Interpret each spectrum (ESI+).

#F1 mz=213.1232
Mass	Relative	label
135.0918	100	C8H11N2+ loss of C2H6O3
121.0758	69	C7H9N2+ loss of C3H8O3
213.1237	62	precursor
177.1004	45
195.1144	41
149.1051	40
165.1018	32	C9H13N2O+ loss of CH4O2
122.0851	18
123.0920	11	C7H11N2+ loss of C3H6O3
211.1095	10
136.0916	9
151.0873	9
137.1037	9
125.0687	7
150.1114	7
148.1019	6
179.1178	6
152.0883	5
Identity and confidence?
Ion C10H17N2O3+, likely [M+H]+ of C10H16N2O3; structure open. RT 0.4 min.
Chance of each structure for C10H16N2O3 [M+H]+: CCc1nc(C(O)CO)cnc1CCO (in silico) (0.12); CC(O)c1nc(CCO)cnc1CCO (in silico) (0.03); other (0.85)

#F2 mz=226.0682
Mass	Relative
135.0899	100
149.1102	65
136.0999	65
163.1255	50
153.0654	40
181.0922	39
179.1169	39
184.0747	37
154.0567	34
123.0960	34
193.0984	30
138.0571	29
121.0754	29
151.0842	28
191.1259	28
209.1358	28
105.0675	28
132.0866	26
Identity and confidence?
Small ions: 121.0754 C7H9N2+. No formula scored well. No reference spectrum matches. RT 0.8 min.

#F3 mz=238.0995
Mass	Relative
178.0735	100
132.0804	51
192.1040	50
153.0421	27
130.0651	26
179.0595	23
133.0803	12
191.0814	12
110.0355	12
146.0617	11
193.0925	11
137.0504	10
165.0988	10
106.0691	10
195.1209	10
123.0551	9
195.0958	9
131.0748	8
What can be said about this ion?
Small ions: 132.0804 C9H10N+, 130.0651 C9H8N+. Often a marker: 130.0651 (indole methylene); isomers are possible. No formula scored well. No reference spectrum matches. RT 0.8 min.

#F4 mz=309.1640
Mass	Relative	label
225.1216	100	C11H17N2O3+ loss of CH8O4
128.0697	67	C6H10NO2+
130.0869	56
273.1418	29	C12H21N2O5+ loss of 2 H2O
226.1246	23
230.1387	22	C11H20NO4+ loss of CH5NO3
212.1247	17
228.1268	16
180.1006	15	C10H14NO2+
110.0612	14
179.1152	13
255.1333	13	C12H19N2O4+ loss of 3 H2O
272.1525	12
142.0878	12
210.1117	11	C11H16NO3+ loss of CH9NO4
164.1050	11
168.1057	10
184.0964	10	C9H14NO3+
Best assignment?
[M+H]+ of C12H24N2O7; best candidate, uncertain: fructosyl-lysine, NC(CCCCNCC(=O)C(O)C(O)C(O)CO)C(=O)O. Likely class: Carboxylic acids and derivatives. RT 1.4 min.
Chance of each structure for C12H24N2O7 [M+H]+: fructosyl-lysine, NC(CCCCNCC(=O)C(O)C(O)C(O)CO)C(=O)O (0.58); other (0.42)

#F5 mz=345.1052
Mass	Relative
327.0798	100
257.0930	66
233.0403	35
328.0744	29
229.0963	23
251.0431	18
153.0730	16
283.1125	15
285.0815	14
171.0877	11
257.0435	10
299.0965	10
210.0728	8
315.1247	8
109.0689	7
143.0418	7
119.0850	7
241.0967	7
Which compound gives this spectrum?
Small ions: 119.0850 C9H11+. No formula scored well. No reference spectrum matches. RT 2.2 min.

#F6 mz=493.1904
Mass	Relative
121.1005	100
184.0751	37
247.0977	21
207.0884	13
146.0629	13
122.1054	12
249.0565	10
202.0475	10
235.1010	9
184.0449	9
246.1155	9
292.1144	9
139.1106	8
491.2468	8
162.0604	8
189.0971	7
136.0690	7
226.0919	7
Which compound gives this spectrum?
Small ions: 121.1005 C9H13+. No formula scored well. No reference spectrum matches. RT 2.5 min.

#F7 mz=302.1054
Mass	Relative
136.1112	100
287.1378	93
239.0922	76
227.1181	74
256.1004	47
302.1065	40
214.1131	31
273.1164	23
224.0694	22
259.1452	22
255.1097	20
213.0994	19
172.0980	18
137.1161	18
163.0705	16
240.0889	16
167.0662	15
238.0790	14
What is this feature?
Neutral losses: CH2O2 to 256.1004. Small ions: 136.1112 C9H14N+. No formula scored well. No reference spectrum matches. RT 2.6 min.

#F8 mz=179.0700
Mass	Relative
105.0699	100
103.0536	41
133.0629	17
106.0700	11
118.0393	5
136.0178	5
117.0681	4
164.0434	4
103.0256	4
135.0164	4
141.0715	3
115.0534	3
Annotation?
Neutral losses: C2H2O3 to 105.0699. Tentative formulas, best first: C10H11O3+ (35% of fragment height). The first would be C10H10O3 as [M+H]+. Under C10H11O3+: peaks explained: 105.0699 C8H9+, 103.0536 C8H7+. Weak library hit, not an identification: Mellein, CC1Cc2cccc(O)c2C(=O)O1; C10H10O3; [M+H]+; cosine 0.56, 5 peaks. RT 3.3 min.

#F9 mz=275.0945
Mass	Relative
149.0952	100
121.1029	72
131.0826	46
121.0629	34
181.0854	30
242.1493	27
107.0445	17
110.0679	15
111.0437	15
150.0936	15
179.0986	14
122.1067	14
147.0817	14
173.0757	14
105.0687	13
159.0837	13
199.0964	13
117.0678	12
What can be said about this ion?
No formula scored well. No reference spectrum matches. RT 3.4 min.

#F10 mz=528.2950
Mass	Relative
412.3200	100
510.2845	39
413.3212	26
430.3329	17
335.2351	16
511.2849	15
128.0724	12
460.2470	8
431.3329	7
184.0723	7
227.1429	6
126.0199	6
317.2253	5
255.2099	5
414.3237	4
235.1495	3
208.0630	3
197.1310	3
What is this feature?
Ion C27H46NO7S+, likely [M+H]+ of C27H45NO7S; structure open. RT 3.5 min.

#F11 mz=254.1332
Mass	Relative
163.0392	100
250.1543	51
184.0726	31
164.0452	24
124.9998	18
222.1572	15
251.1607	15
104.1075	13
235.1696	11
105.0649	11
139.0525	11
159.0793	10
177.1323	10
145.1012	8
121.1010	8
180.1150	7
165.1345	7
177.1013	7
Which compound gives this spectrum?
Small ions: 145.1012 C11H13+, 121.1010 C9H13+, 105.0649 C3H9N2O2+. No formula scored well. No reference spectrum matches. RT 3.6 min.

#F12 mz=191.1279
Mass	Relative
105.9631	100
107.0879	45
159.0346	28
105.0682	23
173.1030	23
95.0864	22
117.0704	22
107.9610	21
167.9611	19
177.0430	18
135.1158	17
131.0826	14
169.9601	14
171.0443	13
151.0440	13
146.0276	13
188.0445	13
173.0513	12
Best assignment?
Small ions: 135.1158 C10H15+. No formula scored well. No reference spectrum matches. RT 3.7 min.

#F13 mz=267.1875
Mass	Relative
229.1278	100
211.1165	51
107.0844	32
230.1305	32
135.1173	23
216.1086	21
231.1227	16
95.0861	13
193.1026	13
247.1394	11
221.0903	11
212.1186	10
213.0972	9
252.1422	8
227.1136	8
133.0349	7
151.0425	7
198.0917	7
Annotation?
Small ions: 135.1173 C10H15+, 107.0844 C8H11+, 95.0861 C7H11+. No formula scored well. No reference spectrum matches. RT 3.7 min.

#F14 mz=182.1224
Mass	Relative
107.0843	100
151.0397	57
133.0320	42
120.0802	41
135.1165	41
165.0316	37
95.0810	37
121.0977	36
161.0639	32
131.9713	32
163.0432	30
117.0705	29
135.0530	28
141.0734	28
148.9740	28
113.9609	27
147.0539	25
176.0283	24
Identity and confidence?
No formula scored well. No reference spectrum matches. RT 3.7 min.

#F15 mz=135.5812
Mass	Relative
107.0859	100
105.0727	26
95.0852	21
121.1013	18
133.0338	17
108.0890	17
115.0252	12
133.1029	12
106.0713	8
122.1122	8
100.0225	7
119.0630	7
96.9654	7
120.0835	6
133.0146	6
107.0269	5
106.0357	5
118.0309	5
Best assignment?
No formula scored well. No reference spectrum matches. RT 3.7 min.

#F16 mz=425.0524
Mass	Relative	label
345.0948	100	C18H17O7+ loss of SO3
315.0495	30	C16H11O7+
344.0877	18	C18H16O7+•
346.0999	18
330.0719	16	C17H14O7+•
299.0550	15	C16H11O6+
301.0706	14	C16H13O6+
329.0663	12
284.0677	9
312.0612	9
316.0499	5
311.0532	5	C17H11O6+
313.0660	4
300.0616	4
283.0609	4
331.0797	3
Best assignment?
Ion C18H17O10S+, likely [M+H]+ of C18H16O10S; structure open. Likely class: Flavonoids. RT 3.7 min.

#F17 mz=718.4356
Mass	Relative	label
144.1020	100	C7H14NO2+
158.1183	16
462.2692	15	C22H40NO9+
233.1535	9	C15H21O2+
127.0768	9
145.1057	7
123.0784	7
102.0902	6	C5H12NO+
337.2497	6	C24H33O+
184.0743	5
524.3169	5
381.2277	5	C21H33O6+
463.2689	5
102.0545	4	C4H8NO2+
480.2834	3
170.1190	3
289.1784	3
115.0751	3
What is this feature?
Ion formula probably C36H64NO13+. RT 4.2 min.

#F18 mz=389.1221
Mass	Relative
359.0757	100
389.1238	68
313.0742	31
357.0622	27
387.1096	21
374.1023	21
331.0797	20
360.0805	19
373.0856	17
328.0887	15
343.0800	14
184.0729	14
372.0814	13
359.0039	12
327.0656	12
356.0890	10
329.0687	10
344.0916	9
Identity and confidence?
Ion C20H21O8+, likely [M+H]+ of C20H20O8; structure open. RT 4.2 min.

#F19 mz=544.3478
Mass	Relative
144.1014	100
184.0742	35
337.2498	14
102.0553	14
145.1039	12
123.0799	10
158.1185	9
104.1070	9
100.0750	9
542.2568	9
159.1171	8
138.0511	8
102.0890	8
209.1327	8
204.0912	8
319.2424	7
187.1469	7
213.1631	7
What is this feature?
Small ions: 159.1171 C12H15+, 104.1070 C5H14NO+, 102.0553 C4H8NO2+. No formula scored well. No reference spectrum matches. RT 4.2 min.

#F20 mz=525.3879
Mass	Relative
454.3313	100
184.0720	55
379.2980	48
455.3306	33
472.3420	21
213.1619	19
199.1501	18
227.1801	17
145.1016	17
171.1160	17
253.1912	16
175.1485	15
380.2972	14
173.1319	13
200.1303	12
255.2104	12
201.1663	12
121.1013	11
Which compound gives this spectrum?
Small ions: 173.1319 C13H17+, 171.1160 C13H15+, 145.1016 C11H13+, 121.1013 C9H13+. No formula scored well. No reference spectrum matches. RT 5.3 min.

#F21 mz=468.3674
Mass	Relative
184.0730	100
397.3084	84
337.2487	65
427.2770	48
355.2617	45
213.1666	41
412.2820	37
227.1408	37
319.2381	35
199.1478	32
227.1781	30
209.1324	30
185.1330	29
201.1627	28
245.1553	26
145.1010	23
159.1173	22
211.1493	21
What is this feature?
Small ions: 159.1173 C12H15+, 145.1010 C11H13+. No formula scored well. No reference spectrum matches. RT 6.2 min.

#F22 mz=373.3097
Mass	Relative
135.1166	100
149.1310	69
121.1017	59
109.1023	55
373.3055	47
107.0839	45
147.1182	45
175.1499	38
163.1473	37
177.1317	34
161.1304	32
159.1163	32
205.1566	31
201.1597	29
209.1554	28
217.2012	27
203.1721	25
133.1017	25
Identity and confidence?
Ion formula probably C25H41O2+. This spectrum alone may not be enough to confirm it. RT 7.5 min.

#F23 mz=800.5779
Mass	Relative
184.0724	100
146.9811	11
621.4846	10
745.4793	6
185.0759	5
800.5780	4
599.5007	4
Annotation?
Tentatively the lipid PC 36:3;O (C44H82NO9P, [M+H]+). RT 9.3 min.

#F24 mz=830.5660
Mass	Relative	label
146.9811	100	C2H5NaO4P+
184.0720	68
771.5004	52
647.5037	47	C43H67O4+
645.4844	43
648.5092	28
649.5154	26
830.5692	24	precursor
256.1054	21	C10H20NNaO3P+
828.5544	21
625.5235	18
646.4921	17
645.4268	16
772.4875	15	C42H72NNaO8P+ loss of C4H10
623.5087	14	C36H73NaO4P+
769.4832	13
164.9974	13
769.4516	12
Which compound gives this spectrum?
Likely the lipid PC 38:5 (C46H82NO8P, [M+Na]+). RT 11.3 min.

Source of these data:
Source given for the study: animalia
Mass spectrometer: maXis
Preparation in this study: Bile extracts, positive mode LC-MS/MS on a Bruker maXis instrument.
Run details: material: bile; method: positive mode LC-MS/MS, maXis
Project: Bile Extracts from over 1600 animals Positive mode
